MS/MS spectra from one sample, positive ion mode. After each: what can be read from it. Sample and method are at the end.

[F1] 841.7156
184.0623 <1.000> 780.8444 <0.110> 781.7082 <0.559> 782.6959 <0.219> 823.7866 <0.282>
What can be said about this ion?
Probably SM 44:2;O2, C49H97N2O6P, as [M+H]+. This scan alone may not settle the call. RT 1461 s.
Peak assignments: 184.0623 = C11H8N2O+•

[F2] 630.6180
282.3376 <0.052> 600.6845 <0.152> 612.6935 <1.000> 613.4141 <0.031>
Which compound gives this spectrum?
Best ion formula, uncertain: C42H80NO2+. This scan alone may not settle the call. Much of the strong signal is not assigned to this ion. RT 1466 s.

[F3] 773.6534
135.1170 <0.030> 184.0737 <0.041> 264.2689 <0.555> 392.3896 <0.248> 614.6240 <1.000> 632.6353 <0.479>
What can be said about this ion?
Probably PE-Cer 42:1;O2, C44H89N2O6P, as [M+H]+. RT 1461 s.
Peak assignments: 184.0737 = C5H15NO4P+ | 264.2689 = C18H34N+ | 392.3896 = C26H50NO+ | 614.6240 = C42H80NO+ (C2H10NO5P lost) | 632.6353 = C42H82NO2+ (C2H8NO4P lost)

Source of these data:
Instrument: LTQ Velos ETD
Method: LC-MS/MS lipidomics positive mode
Run type: pooled QC
Dataset: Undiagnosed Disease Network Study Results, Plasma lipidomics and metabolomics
